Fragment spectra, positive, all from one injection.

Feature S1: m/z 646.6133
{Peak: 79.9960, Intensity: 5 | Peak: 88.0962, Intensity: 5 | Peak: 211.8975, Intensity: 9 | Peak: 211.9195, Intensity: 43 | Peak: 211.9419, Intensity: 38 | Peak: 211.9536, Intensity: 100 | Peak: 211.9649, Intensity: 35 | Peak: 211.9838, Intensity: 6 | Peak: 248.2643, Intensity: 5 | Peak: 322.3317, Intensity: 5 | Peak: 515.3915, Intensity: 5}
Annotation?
Likely inorganic or metal-containing ion. Confidence 0.80. Retention 10.3 min.

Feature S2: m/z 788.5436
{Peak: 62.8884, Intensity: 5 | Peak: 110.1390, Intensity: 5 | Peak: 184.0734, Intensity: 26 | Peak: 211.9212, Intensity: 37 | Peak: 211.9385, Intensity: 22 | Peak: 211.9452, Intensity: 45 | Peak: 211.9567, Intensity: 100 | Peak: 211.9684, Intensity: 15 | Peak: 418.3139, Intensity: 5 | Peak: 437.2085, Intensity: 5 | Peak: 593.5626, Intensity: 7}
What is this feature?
Composition C42H79NO10P+; not identified further. This scan alone may not settle the call. Some main peaks are unassigned, so the spectrum may be mixed. Retention 10.7 min.

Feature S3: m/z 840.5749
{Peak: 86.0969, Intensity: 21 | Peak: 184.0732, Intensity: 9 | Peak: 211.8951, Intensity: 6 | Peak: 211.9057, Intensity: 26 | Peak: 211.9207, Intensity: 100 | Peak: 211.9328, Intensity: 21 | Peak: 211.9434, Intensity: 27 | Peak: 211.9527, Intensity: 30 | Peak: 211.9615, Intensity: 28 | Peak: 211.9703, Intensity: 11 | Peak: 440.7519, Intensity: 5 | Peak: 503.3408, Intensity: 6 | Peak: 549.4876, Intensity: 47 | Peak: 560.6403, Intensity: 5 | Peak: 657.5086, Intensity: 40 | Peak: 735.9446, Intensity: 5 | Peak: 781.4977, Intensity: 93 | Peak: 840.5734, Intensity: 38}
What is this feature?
Ion formula probably C46H83NO10P+. The call may need more than this one scan. Retention 10.9 min.

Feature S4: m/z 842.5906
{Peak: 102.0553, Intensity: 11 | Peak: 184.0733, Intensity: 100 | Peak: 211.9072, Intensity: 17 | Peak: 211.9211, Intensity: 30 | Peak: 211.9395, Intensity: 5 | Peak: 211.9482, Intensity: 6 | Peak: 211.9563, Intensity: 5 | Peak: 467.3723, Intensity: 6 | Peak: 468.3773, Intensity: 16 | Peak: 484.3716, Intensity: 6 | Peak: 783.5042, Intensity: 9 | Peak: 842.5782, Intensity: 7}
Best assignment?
Ion formula probably C46H85NO10P+. This scan alone may not settle the call. Confidence 0.75. Retention 11.0 min.

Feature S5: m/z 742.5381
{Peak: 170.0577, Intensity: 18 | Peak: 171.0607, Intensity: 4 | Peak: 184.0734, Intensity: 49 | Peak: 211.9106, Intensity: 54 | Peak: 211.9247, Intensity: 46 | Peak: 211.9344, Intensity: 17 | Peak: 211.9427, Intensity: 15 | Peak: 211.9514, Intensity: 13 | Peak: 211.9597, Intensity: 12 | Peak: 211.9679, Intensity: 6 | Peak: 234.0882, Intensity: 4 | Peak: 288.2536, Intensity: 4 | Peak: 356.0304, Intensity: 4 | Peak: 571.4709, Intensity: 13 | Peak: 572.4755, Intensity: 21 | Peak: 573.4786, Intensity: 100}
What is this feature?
Ion C41H77NO8P+, likely [M+H]+ of C41H76NO8P; structure open. Likely class: Glycerophospholipids. Confidence 0.87. Retention 11.0 min.

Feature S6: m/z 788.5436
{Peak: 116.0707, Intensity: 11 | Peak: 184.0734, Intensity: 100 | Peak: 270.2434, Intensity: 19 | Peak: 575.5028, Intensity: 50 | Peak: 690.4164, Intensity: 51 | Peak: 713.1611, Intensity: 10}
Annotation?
Assigned ions: 575.5028 C37H67O4+, 270.2434 C16H32NO2+, 184.0734 C5H15NO4P+, 116.0707 C5H10NO2+. A weak lead: PS 36:2, C42H78NO10P, [M+H]+. Confidence 0.61. Retention 11.0 min.

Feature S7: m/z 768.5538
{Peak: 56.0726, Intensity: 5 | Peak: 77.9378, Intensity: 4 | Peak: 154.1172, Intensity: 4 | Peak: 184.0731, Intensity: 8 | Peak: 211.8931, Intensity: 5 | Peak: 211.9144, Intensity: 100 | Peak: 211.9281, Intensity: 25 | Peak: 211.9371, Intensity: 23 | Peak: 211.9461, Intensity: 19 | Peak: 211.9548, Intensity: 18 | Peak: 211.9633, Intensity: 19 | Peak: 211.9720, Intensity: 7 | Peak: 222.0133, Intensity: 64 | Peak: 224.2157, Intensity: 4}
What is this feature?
Ion formula probably C43H79NO8P+. Some main peaks are unassigned, so the spectrum may be mixed. Retention 11.1 min.

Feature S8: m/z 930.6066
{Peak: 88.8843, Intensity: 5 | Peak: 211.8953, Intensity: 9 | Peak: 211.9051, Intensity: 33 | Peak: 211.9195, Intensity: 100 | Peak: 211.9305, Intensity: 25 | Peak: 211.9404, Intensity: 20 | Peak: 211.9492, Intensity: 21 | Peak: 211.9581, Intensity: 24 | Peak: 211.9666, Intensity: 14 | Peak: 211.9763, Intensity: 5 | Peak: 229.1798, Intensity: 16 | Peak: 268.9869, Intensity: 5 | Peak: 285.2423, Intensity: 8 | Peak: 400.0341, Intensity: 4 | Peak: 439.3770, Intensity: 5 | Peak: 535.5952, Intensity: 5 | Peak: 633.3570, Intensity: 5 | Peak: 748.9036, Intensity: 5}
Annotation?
Main product ions: 285.2423 C17H33O3+, 229.1798 C13H25O3+, 211.9666 C3H2NO10+. Ion formula probably C49H89NO13P+. Some main peaks are unassigned, so the spectrum may be mixed. Retention 11.1 min.

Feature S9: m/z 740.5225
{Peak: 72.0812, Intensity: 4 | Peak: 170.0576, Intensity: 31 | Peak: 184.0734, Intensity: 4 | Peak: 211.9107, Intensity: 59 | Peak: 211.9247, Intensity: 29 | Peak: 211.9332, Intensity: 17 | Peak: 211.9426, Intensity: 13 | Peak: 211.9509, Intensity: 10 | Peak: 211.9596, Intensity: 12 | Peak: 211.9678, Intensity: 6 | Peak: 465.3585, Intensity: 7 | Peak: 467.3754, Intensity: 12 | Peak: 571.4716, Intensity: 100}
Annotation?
Fragments: 571.4716 C37H63O4+, 465.3585 C28H49O5+, 170.0576 C4H13NO4P+, 72.0812 C4H10N+. Ion C41H75NO8P+, likely [M+H]+ of C41H74NO8P; structure open. Likely class: Glycerophospholipids. Confidence 0.98. Retention 11.3 min.
Candidates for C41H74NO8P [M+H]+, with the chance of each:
- 14% CCCCCC=CCC=CCC=CCCCCC(=O)OC(COC(=O)CCCCCCCC=CCCCCCC)COP(=O)(O)OCCN(C)C
- 13% CCC=CCC=CCC=CCCCCCCCC(=O)OCC(COP(=O)(O)OCCN(C)C)OC(=O)CCCCCCCC=CCCCCCC
- 73% something else

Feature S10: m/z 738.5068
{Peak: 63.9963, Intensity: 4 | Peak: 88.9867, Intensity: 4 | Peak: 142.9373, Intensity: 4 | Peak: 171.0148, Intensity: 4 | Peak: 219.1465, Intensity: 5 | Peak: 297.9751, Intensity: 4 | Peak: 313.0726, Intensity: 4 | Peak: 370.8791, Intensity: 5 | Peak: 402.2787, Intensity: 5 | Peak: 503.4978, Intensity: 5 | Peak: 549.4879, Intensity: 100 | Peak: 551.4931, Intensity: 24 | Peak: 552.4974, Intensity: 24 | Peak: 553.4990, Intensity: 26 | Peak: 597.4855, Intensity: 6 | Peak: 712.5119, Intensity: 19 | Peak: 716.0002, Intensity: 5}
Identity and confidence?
Assigned ions: 553.4990 C38H65O2+, 549.4879 C35H65O4+. Ion formula probably C41H73NO8P+. Confidence 0.71. Retention 11.5 min.

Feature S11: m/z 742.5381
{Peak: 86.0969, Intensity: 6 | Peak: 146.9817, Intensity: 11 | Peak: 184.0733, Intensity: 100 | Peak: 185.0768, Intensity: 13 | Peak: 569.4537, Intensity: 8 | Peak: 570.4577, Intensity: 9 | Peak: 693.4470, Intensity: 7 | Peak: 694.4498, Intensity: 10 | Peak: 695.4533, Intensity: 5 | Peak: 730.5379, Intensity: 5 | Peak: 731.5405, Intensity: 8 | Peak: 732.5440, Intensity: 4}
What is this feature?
Peaks explained: 569.4537 C30H66O7P+, 184.0733 C5H15NO4P+. Ion formula probably C41H77NO8P+. Retention 11.5 min.

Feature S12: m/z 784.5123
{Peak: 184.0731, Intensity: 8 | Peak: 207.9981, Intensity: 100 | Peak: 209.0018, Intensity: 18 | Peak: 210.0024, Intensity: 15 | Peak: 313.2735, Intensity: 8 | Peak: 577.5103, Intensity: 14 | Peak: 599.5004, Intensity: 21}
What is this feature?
Fragment formulas: 313.2735 C19H37O3+, 184.0731 C5H15NO4P+. Ion formula probably C42H75NO10P+. Confidence 0.87. Retention 11.5 min.

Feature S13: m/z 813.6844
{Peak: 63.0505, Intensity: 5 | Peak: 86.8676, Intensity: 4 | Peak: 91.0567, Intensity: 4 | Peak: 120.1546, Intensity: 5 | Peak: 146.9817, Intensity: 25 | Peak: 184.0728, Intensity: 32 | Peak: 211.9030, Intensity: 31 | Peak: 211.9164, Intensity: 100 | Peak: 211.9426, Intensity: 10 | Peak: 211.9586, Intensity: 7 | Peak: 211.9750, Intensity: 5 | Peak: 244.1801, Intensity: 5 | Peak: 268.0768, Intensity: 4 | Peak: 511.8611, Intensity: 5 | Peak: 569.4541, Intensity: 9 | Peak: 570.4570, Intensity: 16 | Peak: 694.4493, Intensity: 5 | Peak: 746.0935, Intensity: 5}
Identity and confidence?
Composition C47H94N2O6P+; not identified further. Some main peaks are unassigned, so the spectrum may be mixed. Retention 11.5 min.

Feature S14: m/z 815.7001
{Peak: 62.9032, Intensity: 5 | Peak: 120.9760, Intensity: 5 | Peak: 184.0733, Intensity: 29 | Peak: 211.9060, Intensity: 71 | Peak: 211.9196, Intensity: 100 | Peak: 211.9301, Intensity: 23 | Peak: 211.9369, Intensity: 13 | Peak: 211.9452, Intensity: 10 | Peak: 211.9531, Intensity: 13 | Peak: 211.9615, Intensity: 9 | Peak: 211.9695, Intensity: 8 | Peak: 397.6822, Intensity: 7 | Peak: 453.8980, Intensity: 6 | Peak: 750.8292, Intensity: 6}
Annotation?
Composition C47H96N2O6P+; not identified further. Some main peaks are unassigned, so the spectrum may be mixed. Retention 11.6 min.

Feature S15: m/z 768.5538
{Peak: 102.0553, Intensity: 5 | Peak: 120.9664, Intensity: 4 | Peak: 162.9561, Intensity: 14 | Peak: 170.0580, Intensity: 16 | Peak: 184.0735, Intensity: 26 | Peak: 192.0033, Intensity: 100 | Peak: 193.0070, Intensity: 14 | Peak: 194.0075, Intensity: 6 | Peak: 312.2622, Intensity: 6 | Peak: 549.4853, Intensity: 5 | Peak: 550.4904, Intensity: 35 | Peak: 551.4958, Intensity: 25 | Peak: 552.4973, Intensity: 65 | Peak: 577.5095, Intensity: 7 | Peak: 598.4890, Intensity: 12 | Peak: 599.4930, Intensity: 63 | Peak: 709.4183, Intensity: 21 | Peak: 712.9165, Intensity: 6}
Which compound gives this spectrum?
Assigned ions: 184.0735 C5H15NO4P+, 170.0580 C4H13NO4P+. Ion formula probably C43H79NO8P+. Retention 11.7 min.

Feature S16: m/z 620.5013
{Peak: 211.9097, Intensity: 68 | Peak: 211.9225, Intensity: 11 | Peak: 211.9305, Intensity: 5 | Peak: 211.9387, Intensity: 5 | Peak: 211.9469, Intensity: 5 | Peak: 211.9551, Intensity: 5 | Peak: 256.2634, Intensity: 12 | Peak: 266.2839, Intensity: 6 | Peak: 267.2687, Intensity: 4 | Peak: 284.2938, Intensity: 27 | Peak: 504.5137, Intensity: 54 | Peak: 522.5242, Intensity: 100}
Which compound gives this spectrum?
Neutral losses: H3PO4 to 522.5242. Assigned ions: 522.5242 C34H68NO2+, 256.2634 C16H34NO+. A weak lead: CerP 34:0;O2, C34H70NO6P, [M+H]+. Retention 11.7 min.

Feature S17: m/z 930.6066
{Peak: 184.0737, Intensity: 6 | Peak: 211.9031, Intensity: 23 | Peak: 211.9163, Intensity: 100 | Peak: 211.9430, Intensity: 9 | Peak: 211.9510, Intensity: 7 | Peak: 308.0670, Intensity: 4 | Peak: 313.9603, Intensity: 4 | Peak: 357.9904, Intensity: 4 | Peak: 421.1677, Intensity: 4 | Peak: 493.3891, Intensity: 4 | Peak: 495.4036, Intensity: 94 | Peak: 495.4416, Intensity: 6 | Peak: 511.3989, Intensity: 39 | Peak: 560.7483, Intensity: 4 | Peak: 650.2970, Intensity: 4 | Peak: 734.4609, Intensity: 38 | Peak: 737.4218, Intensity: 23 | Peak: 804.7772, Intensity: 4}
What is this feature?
Peaks explained: 734.4609 C37H69NO11P+, 511.3989 C30H55O6+, 495.4036 C30H55O5+, 184.0737 C5H15NO4P+. Ion formula probably C49H89NO13P+. Confidence 0.58. Retention 11.8 min.

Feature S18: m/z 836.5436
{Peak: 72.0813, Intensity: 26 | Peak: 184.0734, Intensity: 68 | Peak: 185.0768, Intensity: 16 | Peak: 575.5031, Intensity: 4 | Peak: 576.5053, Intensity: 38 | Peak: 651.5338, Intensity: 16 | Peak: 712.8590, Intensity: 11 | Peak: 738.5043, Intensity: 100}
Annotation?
Assigned ions: 575.5031 C37H67O4+, 184.0734 C5H15NO4P+, 72.0813 C4H10N+. Ion formula probably C46H79NO10P+. Retention 11.8 min.

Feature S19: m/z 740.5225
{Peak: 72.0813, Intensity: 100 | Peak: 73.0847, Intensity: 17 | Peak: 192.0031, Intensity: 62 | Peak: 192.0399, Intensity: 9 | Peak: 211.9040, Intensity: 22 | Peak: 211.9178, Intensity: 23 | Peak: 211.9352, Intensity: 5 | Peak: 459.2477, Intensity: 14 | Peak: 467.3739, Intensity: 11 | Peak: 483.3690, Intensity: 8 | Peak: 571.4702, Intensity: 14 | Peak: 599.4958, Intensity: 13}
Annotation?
Assigned ions: 467.3739 C28H51O5+, 72.0813 C4H10N+. Ion formula probably C41H75NO8P+. Confidence 0.58. Retention 11.8 min.

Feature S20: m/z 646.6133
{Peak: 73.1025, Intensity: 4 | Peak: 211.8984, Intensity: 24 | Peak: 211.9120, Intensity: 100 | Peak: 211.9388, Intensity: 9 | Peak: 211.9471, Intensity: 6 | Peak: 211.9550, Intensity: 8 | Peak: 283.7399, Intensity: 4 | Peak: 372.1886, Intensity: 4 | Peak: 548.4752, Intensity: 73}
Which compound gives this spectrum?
Likely inorganic or metal-containing ion. Confidence 0.65. Retention 11.9 min.

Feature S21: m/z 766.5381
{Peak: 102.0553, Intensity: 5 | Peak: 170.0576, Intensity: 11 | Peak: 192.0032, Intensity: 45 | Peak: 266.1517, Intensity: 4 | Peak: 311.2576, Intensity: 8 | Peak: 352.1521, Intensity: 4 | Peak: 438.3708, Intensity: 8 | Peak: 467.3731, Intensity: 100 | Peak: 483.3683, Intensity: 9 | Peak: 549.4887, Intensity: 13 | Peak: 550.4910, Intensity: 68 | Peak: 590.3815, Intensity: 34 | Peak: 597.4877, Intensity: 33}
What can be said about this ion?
Main product ions: 590.3815 C30H57NO8P+, 549.4887 C35H65O4+, 467.3731 C28H51O5+, 170.0576 C4H13NO4P+. Ion C43H77NO8P+, likely [M+H]+ of C43H76NO8P; structure open. Likely class: Glycerophospholipids. Confidence 0.96. Retention 11.9 min.
Candidates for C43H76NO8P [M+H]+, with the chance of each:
- 4% CCC=CCC=CCC=CCC=CCC=CCCCC(=O)OC(COC(=O)CCCCCCCCCCCCCCC)COP(=O)(O)OCCN(C)C
- 3% CCCCCC=CCC=CCC=CCC=CCCCC(=O)OCC(COP(=O)(O)OCCN(C)C)OC(=O)CCCCCCCC=CCCCCCC
- 3% CCC=CCC=CCC=CCC=CCCCCC(=O)OC(COC(=O)CCCCCCCC=CCCCCCCCC)COP(=O)(O)OCCN(C)C
- 90% something else

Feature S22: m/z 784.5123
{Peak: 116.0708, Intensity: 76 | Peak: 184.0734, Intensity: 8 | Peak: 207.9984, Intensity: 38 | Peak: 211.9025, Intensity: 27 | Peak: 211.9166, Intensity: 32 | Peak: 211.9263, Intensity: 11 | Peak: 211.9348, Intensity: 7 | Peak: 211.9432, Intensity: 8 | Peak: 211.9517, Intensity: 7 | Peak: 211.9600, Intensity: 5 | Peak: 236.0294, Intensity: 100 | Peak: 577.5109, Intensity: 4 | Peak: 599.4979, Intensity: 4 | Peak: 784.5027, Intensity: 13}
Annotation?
Probably PS 36:4, C42H74NO10P, as [M+H]+. This scan alone may not settle the call. Confidence 0.81. Retention 11.9 min.

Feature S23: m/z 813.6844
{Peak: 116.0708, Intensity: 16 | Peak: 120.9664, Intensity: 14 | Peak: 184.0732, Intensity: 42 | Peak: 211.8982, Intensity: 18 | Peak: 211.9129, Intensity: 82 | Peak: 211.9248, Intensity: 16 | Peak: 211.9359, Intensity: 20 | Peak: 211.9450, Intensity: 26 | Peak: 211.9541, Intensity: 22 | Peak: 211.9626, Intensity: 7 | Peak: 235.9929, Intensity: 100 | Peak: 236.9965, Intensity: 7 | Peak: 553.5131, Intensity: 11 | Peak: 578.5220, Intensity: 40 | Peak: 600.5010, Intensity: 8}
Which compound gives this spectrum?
Composition C47H94N2O6P+; not identified further. This scan alone may not settle the call. Some main peaks are unassigned, so the spectrum may be mixed. Retention 12.3 min.

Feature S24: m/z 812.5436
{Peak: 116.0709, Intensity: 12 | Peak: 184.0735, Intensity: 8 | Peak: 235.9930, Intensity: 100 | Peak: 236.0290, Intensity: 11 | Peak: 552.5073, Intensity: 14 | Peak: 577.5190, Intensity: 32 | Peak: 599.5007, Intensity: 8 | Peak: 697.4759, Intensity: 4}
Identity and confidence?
A weak lead: PS 38:4, C44H78NO10P, [M+H]+. This scan alone may not settle the call. Confidence 0.69. Retention 12.3 min.

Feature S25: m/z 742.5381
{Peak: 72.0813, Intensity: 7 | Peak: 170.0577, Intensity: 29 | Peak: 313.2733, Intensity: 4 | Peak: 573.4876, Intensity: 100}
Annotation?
Fragment formulas: 573.4876 C37H65O4+, 313.2733 C19H37O3+, 170.0577 C4H13NO4P+, 72.0813 C4H10N+. Ion C41H77NO8P+, likely [M+H]+ of C41H76NO8P; structure open. Likely class: Glycerophospholipids. Confidence 0.99. Retention 12.6 min.
Candidates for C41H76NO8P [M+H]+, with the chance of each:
- 9% CCCCCC=CCC=CCC=CCCCCC(=O)OCC(COP(=O)(O)OCCN(C)C)OC(=O)CCCCCCCCCCCCCCC
- 6% CCCCCC=CCC=CCCCCCCCC(=O)OC(COC(=O)CCCCCCCC=CCCCCCC)COP(=O)(O)OCCN(C)C
- 3% CCCCC=CCCCCCCCC(=O)OC(COC(=O)CCCCCCCCCC=CCC=CCCCCC)COP(=O)(O)OCCN(C)C
- 82% something else

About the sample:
Organism: Saccharomyces cerevisiae
Acquired on: Q Exactive
Method: LC-MS PRM, Q Exactive HF, C18 reverse phase
Material: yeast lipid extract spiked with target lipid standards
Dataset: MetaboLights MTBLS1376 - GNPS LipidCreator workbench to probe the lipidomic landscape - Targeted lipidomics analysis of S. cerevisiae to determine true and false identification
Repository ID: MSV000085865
